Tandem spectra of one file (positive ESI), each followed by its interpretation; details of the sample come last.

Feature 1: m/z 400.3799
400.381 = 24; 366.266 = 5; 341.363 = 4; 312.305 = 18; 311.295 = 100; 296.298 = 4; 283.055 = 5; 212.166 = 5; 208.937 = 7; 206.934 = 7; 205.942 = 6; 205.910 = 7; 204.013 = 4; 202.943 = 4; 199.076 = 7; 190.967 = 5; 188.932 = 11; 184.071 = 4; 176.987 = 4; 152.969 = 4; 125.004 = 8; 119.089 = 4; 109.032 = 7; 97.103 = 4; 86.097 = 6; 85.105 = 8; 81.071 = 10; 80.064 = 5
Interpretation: Ranked ion formulas (unconfirmed): C24H50NO3+ (45% of fragment height). Eluted at 187 s.

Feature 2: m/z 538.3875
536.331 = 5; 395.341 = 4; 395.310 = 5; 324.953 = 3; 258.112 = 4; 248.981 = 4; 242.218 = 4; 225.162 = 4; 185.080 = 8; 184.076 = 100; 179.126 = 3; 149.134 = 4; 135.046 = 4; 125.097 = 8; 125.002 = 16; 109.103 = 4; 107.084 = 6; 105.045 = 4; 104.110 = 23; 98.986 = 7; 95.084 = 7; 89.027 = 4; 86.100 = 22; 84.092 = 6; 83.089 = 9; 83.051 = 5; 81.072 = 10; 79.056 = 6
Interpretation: C27H57NO7P+; most likely C27H56NO7P as [M+H]+. No structure assigned. Class: Glycerophospholipids. Eluted at 189 s.
Peak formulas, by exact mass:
- 184.076 C12H10NO+
- 135.046 C8H7O2+
- 125.097 C8H13O+
- 109.103 C8H13+
- 95.084 C7H11+
- 83.051 C5H7O+
- 81.072 C6H9+
- 79.056 C6H7+

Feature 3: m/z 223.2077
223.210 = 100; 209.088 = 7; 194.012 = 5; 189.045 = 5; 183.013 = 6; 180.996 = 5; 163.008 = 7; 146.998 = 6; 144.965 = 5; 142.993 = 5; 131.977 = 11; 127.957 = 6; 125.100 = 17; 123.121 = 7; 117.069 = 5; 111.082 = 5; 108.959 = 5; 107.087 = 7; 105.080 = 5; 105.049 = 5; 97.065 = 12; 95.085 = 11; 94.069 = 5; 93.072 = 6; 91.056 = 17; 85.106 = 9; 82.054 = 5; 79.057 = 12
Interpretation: No confident match or formula. Eluted at 190 s.

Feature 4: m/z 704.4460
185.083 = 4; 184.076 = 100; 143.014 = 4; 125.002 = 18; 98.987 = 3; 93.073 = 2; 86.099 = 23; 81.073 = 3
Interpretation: Tentatively the lipid PC 28:3;O2 (C36H66NO10P, [M+H]+). Eluted at 191 s.
Peak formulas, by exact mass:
- 185.083 C9H13O4+

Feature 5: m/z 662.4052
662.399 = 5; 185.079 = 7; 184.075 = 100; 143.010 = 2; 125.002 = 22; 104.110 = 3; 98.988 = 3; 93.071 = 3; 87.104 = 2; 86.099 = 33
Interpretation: Best ion formula, uncertain: C33H61NO10P+. Eluted at 193 s.

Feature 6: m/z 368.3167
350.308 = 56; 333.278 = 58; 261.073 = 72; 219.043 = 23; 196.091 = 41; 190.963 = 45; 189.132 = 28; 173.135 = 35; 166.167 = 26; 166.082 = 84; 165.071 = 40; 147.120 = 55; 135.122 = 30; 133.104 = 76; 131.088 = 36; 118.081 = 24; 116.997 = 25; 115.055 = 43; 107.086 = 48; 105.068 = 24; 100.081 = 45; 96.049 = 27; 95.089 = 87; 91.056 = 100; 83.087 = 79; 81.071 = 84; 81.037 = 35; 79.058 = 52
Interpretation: Best ion formula, uncertain: C22H42NO3+. Much of the strong signal is not assigned to this ion. Eluted at 196 s.

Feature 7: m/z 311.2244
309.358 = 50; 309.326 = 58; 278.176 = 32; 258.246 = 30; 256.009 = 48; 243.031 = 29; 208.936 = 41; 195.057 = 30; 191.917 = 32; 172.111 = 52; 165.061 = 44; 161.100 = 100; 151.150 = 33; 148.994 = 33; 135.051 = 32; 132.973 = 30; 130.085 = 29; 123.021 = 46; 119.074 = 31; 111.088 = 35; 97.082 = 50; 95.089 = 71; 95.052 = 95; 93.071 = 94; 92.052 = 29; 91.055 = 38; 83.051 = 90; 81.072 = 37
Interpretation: Not annotated. Eluted at 196 s.

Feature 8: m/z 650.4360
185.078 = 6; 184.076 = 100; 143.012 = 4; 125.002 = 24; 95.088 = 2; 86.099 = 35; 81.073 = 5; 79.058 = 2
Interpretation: Tentatively the lipid PC 25:1;O (C33H65NO9P, [M]+). Eluted at 197 s.

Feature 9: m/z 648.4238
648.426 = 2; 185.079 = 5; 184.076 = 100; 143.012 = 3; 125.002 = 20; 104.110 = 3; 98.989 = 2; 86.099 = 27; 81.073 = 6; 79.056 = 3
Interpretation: Best ion formula, uncertain: C33H63NO9P+. Eluted at 199 s.
Peak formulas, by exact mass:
- 648.426 precursor
- 125.002 C2H6O4P+

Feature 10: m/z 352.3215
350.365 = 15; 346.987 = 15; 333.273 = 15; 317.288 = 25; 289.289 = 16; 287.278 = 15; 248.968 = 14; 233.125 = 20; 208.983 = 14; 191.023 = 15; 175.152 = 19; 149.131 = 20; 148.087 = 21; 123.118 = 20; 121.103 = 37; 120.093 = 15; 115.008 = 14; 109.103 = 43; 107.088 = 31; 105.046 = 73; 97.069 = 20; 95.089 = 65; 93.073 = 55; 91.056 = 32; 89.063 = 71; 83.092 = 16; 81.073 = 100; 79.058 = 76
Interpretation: Best ion formula, uncertain: C22H42NO2+. This scan alone may not settle the call. Much of the strong signal is not assigned to this ion. Eluted at 203 s.

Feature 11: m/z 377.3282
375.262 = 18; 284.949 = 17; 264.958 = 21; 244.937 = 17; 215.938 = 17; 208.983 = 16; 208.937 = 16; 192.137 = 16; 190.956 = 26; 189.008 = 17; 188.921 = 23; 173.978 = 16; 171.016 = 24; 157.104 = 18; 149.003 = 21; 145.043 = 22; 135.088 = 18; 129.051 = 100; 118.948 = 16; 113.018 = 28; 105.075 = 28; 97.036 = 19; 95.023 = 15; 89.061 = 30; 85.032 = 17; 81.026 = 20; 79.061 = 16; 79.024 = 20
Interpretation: No confident match or formula. Eluted at 203 s.

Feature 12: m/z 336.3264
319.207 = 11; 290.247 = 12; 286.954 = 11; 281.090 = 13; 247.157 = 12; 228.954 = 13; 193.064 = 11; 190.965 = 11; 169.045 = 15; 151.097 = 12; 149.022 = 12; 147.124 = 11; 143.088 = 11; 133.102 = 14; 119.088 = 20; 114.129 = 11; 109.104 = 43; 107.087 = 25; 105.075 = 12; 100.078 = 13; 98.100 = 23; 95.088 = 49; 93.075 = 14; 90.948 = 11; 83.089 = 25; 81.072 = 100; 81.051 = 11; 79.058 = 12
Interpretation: Not annotated. Eluted at 205 s.

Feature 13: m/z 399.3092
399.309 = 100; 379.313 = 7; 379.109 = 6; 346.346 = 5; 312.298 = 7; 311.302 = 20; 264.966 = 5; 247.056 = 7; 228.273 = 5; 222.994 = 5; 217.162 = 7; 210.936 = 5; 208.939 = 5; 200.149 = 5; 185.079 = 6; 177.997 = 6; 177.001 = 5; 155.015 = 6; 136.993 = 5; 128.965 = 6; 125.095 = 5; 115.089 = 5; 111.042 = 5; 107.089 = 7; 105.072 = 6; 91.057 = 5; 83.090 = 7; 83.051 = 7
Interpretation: Unassigned. Eluted at 207 s.

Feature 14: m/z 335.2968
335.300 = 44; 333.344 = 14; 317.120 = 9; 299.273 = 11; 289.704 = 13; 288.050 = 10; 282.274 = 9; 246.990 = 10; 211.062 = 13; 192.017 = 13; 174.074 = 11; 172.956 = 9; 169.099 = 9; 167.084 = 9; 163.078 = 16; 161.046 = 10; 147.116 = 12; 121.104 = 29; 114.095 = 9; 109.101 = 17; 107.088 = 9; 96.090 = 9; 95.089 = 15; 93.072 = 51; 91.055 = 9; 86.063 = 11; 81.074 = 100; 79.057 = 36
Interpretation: Best ion formula, uncertain: C22H39O2+. This ion alone may not settle the call. Much of the strong signal is not assigned to this ion. Eluted at 210 s.

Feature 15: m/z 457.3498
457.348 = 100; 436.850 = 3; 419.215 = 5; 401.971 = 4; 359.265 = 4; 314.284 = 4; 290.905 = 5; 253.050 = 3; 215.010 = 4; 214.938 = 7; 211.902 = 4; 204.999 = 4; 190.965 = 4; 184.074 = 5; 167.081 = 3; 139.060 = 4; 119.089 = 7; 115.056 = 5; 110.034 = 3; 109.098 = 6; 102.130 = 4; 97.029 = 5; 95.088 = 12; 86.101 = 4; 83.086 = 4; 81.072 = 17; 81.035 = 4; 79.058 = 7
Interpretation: No annotation. Eluted at 214 s.

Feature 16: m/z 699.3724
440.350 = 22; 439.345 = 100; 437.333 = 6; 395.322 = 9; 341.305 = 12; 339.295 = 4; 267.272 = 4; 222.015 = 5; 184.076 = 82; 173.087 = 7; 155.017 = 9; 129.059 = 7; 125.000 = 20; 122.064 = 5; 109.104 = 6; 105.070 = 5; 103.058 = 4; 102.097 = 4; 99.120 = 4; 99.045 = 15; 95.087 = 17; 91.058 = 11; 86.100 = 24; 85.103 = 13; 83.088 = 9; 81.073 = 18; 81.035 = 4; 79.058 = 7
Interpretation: No confident match or formula. Eluted at 217 s.

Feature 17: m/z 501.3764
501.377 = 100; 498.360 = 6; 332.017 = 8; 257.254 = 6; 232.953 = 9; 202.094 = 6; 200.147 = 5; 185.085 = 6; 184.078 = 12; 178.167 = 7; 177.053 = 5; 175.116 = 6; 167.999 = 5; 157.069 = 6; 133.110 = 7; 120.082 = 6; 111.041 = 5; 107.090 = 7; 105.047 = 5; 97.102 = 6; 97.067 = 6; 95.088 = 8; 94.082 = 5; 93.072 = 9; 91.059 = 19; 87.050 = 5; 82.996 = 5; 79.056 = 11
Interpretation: No annotation. Eluted at 217 s.

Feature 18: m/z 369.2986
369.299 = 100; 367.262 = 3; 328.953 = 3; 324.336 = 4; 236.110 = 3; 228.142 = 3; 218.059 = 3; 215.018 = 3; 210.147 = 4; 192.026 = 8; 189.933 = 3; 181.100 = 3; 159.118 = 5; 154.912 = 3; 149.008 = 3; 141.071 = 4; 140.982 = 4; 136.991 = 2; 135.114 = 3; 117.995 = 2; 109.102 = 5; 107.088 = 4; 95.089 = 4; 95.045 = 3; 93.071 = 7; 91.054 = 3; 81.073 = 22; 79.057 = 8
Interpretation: No annotation. Eluted at 221 s.

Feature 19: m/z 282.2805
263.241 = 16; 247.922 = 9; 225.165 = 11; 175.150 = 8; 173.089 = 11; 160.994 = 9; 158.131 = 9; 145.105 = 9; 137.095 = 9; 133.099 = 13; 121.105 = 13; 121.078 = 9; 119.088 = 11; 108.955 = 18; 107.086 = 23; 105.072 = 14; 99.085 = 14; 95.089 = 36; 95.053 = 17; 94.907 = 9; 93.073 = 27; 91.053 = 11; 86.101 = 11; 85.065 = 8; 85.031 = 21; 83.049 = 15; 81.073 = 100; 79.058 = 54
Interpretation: Best ion formula, uncertain: C18H36NO+. This scan alone may not settle the call. Much of the strong signal is not assigned to this ion. Eluted at 223 s.

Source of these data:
Listed for the study as a whole: Mus musculus, Leishmania major
Acquired on: maXis
Study design: Mice were infected with Leishmania major in the footpad, and infected and uninfected footpad tissue was collected to profile host metabolite changes in cutaneous leishmaniasis. Tissue was extracted with aqueous and organic solvents and analysed by untargeted LC-MS/MS.
Title: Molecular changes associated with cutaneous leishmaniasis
Keywords: Leishmania major, cutaneous leishmaniasis, footpads, cell culture, parasite
